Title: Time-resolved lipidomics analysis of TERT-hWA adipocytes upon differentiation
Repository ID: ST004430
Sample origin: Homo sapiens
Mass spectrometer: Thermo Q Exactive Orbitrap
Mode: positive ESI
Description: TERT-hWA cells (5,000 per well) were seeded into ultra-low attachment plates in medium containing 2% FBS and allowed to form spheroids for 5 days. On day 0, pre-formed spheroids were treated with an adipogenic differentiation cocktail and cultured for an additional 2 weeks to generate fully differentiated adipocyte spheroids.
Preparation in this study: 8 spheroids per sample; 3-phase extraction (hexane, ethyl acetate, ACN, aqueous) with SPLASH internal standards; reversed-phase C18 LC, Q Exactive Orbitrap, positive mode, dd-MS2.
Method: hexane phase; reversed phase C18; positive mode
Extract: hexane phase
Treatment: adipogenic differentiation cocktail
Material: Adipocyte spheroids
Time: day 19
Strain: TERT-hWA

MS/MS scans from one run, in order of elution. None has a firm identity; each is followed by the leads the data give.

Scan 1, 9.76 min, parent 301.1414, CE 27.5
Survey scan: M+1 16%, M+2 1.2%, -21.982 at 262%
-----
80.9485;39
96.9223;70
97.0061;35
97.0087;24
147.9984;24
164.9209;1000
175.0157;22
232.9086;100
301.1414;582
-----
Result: Ion formula C16H22NaO4+; adduct and structure open. Another ion of the same compound would help confirm this. Some main peaks are unassigned, so the spectrum may be mixed.

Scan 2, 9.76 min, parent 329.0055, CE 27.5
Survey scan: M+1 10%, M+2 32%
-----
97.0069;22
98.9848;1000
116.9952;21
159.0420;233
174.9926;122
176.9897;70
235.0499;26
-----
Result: Best ion formula, uncertain: C9H19Cl3O4P+. The selected precursor is its M+2 isotope peak.

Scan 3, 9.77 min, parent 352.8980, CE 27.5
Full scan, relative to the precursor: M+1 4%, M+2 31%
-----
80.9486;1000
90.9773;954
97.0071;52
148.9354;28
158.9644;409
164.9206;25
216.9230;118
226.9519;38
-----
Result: Likely inorganic or metal-containing ion. Confidence 0.80.

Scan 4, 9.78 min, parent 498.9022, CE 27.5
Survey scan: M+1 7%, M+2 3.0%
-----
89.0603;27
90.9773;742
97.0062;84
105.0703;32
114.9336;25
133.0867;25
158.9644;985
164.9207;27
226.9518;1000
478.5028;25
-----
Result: Reads as salt cluster ion (C7H3O10F6Na6+). Confidence 0.96.

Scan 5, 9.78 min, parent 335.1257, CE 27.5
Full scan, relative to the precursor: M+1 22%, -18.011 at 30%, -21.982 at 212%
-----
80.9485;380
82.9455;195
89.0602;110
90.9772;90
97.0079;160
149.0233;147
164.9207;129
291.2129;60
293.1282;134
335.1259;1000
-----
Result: Ion formula C19H20NaO4+; adduct and structure open. Another ion of the same compound would help confirm this.

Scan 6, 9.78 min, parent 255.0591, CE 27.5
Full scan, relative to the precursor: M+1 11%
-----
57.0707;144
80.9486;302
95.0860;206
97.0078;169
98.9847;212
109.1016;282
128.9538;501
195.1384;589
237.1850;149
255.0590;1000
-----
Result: No confident match or formula.

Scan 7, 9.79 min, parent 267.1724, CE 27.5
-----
69.0706;47 (C5H9+)
80.9486;78
82.9456;51
98.9847;1000 (H4O4P+)
155.0470;61 (C4H12O4P+)
159.0420;242
163.1482;60 (C12H19+)
189.1641;62
231.1747;71
249.1853;141
-----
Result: [M+H]+ of C12H27O4P; a weak lead is Tributyl phosphate, CCCCOP(=O)(OCCCC)OCCCC or something close to it. Confidence 0.70. The spectrum may be mixed.
Structure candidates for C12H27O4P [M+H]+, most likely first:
Tributyl phosphate, CCCCOP(=O)(OCCCC)OCCCC: 0.37
Triisobutyl phosphate, CC(C)COP(=O)(OCC(C)C)OCC(C)C: 0.04
other: 0.59

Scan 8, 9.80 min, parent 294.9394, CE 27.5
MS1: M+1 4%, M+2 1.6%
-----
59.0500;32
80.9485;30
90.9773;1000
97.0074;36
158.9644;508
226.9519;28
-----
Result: Likely inorganic or metal-containing ion. Confidence 0.80.

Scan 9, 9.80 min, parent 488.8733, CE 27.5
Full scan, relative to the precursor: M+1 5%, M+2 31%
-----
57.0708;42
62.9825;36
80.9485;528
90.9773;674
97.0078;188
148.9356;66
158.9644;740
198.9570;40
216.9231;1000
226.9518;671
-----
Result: Likely inorganic or metal-containing ion. Confidence 0.80.

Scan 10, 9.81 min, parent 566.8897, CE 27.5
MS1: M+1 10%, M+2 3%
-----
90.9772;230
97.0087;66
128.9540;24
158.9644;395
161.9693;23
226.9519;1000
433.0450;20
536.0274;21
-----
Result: Likely inorganic or metal-containing ion. Confidence 0.80.

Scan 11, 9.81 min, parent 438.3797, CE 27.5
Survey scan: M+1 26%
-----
80.9486;91
89.0604;776
90.9772;112
97.0065;104
128.9539;114
133.0862;1000
149.1179;107 (C7H17O3+)
151.0972;98 (C6H15O4+)
177.1124;89
239.1493;559 (C10H23O6+)
-----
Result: Ion C23H52NO6+, likely [M+NH4]+ of C23H48O6; structure open. Confidence 0.87.
Structure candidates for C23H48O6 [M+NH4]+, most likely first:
2-[2-[2-[2-(2-tridecoxyethoxy)ethoxy]ethoxy]ethoxy]ethanol, CCCCCCCCCCCCCOCCOCCOCCOCCOCCO: 0.13
CCCCCCCCCCCC(C)OCCOCCOCCOCCOCCO (in silico): 0.08
CCCCCCCC(CCCCC)OCCOCCOCCOCCOCCO: 0.03
other: 0.76

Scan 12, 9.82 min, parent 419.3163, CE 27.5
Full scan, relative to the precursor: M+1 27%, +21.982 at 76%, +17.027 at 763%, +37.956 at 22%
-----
57.0708;382 (C4H9+)
71.0863;1000 (C5H11+)
80.9484;104
85.1018;555 (C6H13+)
97.0083;214
147.9982;129
149.0236;571 (C8H5O3+)
164.9208;229
222.8784;77
224.8759;83
-----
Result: Best ion formula, uncertain: C26H43O4+. Another ion of the same compound would help confirm this. Confidence 0.88.

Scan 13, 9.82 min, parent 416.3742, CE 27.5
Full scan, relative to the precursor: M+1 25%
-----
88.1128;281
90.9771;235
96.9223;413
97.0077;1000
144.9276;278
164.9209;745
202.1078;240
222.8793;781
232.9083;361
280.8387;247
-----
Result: Best ion formula, uncertain: C24H50NO4+. A better scan would help confirm this. Some main peaks are unassigned, so the spectrum may be mixed.

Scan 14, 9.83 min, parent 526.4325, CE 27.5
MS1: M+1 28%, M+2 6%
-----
80.9487;97
89.0603;1000
97.0060;116
97.0087;144
107.0706;88 (C4H11O3+)
128.9539;316
133.0862;962
177.1127;196
216.9227;107
327.2020;92 (C14H31O8+)
-----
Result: Ion C27H60NO8+, likely [M+NH4]+ of C27H56O8; structure open. Confidence 0.89.
Structure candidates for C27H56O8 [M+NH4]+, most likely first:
CCCCCCCCCCCCCOCCOCCOCCOCCOCCOCCOCCO: 0.27
CC(C)CCCCCCCCCCOCCOCCOCCOCCOCCOCCOCCO: 0.07
CCCCCCCCCCCC(C)OCCOCCOCCOCCOCCOCCOCCO (in silico): 0.04
other: 0.62

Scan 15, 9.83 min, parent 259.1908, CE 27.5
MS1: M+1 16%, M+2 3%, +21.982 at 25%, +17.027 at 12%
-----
57.0707;115 (C4H9+)
101.0602;403 (C5H9O2+)
111.0446;424 (C6H7O2+)
129.0185;378
129.0550;1000 (C6H9O3+)
147.0655;412 (C6H11O4+)
154.9693;248
171.1020;109 (C9H15O3+)
185.1178;123 (C10H17O3+)
217.1593;129
-----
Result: Ion C14H27O4+, likely [M+H]+ of C14H26O4; structure open. Confidence 0.98.
Structure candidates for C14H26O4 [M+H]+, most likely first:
Diisobutyl adipate, CC(C)COC(=O)CCCCC(=O)OCC(C)C: 0.30
dibutyladipate, CCCCOC(=O)CCCCC(=O)OCCCC: 0.21
other: 0.49

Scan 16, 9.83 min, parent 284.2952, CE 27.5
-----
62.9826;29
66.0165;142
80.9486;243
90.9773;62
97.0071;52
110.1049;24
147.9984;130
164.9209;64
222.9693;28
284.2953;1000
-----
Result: Best ion formula, uncertain: C18H38NO+. The call may need more than this one scan. The spectrum may be mixed.

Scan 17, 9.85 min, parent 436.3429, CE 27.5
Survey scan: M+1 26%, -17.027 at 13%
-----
57.0708;177 (C4H9+)
71.0863;294 (C5H11+)
74.0972;43
96.9224;116
149.0236;1000 (C8H5O3+)
164.9207;188
167.0343;300 (C8H7O4+)
191.0707;112 (C11H11O3+)
209.0811;218 (C11H13O4+)
232.9082;302
-----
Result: [M+NH4]+ of C26H42O4; a weak lead is Diisononyl phthalate, CC(C)CCCCCCOC(=O)c1ccccc1C(=O)OCCCCCCC(C)C or something close to it. Confidence 0.68.
Structure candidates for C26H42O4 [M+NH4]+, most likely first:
Diisononyl phthalate, CC(C)CCCCCCOC(=O)c1ccccc1C(=O)OCCCCCCC(C)C: 0.27
3-O-pentadecyl 1-O-propyl benzene-1,3-dicarboxylate, CCCCCCCCCCCCCCCOC(=O)c1cccc(C(=O)OCCC)c1: 0.03
Dinonyl phthalate, CCCCCCCCCOC(=O)c1ccccc1C(=O)OCCCCCCCCC: 0.03
Octyl decyl phthalate, CCCCCCCCCCOC(=O)c1ccccc1C(=O)OCCCCCCCC: 0.03
other: 0.64

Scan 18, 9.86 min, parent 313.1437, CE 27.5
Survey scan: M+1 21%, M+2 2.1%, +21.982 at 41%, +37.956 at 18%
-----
57.0707;37
59.0501;40
91.0549;1000 (C7H7+)
149.0237;312 (C8H5O3+)
159.0208;150
191.0707;42 (C11H11O3+)
209.0812;57 (C11H13O4+)
215.0834;108
219.0785;29
275.1412;53
-----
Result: Likely Benzyl butyl phthalate, CCCCOC(=O)c1ccccc1C(=O)OCc1ccccc1 or a close isomer (C19H20O4, [M+H]+). Confidence 0.83.
Structure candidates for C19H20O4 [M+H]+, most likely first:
Benzyl butyl phthalate, CCCCOC(=O)c1ccccc1C(=O)OCc1ccccc1: 0.83
other: 0.17

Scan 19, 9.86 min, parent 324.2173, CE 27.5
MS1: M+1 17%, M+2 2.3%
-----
57.0708;284 (C4H9+)
66.0523;471
66.0543;260
80.9485;108
89.0604;160
97.0064;228
101.0603;250 (C5H9O2+)
149.0237;1000 (C8H5O3+)
191.0706;144
209.0809;163 (C11H13O4+)
-----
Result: Best ion formula, uncertain: C18H30NO4+. Confidence 0.84.
Structure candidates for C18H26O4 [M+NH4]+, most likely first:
4-O-heptyl 1-O-propyl benzene-1,4-dicarboxylate, CCCCCCCOC(=O)c1ccc(C(=O)OCCC)cc1: 0.07
CCCOC(=O)c1ccccc1C(=O)OC(C(C)C)C(C)C: 0.04
other: 0.89

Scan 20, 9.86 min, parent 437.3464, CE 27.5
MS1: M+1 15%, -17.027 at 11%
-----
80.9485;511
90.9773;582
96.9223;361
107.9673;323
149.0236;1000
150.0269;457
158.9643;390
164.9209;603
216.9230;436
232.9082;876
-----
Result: Ion formula C26H46NO4+; adduct and structure open. The selected precursor is its M+1 isotope peak.

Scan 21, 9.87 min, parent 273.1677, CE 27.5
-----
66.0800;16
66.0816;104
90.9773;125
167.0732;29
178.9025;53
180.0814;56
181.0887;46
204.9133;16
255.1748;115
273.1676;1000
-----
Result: Ion formula C12H26NaO5+; adduct and structure open. Another ion of the same compound would help confirm this. The spectrum may be mixed.

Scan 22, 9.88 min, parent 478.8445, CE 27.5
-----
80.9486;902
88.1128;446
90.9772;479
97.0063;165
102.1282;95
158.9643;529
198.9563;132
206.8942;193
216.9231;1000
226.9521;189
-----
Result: Likely inorganic or metal-containing ion. Confidence 0.80.

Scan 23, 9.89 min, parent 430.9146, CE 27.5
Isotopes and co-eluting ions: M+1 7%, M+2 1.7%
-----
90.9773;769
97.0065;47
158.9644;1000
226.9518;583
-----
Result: Reads as salt cluster ion (C6H6O12Na7+). Confidence 0.84.

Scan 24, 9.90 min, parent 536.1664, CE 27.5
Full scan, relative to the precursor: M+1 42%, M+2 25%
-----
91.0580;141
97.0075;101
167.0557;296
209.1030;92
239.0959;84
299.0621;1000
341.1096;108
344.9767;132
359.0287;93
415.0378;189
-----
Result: Likely siloxane background ion. Confidence 0.95.

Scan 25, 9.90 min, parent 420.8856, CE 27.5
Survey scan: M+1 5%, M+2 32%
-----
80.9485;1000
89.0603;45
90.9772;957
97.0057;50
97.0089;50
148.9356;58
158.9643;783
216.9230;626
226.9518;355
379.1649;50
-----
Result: Likely inorganic or metal-containing ion. Confidence 0.80.

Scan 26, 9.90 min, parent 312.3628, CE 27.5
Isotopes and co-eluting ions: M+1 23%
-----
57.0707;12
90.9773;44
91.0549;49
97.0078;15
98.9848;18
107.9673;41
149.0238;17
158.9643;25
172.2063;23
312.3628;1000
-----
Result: Small ions: 172.2063 C11H26N+, 91.0549 C7H7+.

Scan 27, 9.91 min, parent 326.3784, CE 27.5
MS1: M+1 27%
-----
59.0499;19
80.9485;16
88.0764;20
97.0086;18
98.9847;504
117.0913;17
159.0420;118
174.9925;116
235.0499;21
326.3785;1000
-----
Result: Best ion formula, uncertain: C22H48N+. The call may need more than this one scan.

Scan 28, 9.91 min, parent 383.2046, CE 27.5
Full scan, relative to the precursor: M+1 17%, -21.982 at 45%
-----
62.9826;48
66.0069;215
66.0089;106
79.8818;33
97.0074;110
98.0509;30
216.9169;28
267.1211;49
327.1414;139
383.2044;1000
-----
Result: Ion formula C18H32NaO7+; adduct and structure open. A better scan would help confirm this.

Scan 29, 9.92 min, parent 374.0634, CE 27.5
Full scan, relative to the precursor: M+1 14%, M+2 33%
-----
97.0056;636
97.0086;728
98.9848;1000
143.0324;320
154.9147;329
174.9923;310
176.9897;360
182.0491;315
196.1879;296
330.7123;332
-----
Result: Likely inorganic or metal-containing ion. A better scan would help confirm this. Confidence 0.78.

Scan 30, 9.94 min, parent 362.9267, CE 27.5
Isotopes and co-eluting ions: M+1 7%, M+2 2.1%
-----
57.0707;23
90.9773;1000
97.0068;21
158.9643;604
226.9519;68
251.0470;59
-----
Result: Reads as salt cluster ion (C5H5O10Na6+). Confidence 0.94.

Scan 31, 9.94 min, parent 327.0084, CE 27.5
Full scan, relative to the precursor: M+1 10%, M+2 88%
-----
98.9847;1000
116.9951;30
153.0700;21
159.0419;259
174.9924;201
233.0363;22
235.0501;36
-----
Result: Best ion formula, uncertain: C9H19Cl3O4P+.

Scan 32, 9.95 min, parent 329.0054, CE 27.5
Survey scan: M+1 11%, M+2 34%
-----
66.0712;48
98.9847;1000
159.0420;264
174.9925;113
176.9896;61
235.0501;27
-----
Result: Best ion formula, uncertain: C9H19Cl3O4P+. The selected precursor is its M+2 isotope peak.

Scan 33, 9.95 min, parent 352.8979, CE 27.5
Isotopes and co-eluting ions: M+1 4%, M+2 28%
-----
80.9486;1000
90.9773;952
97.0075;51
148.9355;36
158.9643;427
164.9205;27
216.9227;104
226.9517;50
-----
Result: Likely inorganic or metal-containing ion. Confidence 0.80.

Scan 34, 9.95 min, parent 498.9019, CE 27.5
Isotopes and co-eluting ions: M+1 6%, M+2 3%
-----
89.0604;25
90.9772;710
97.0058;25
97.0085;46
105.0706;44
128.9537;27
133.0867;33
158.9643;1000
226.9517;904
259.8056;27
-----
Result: Reads as salt cluster ion (C7H3O10F6Na6+). Confidence 0.96.
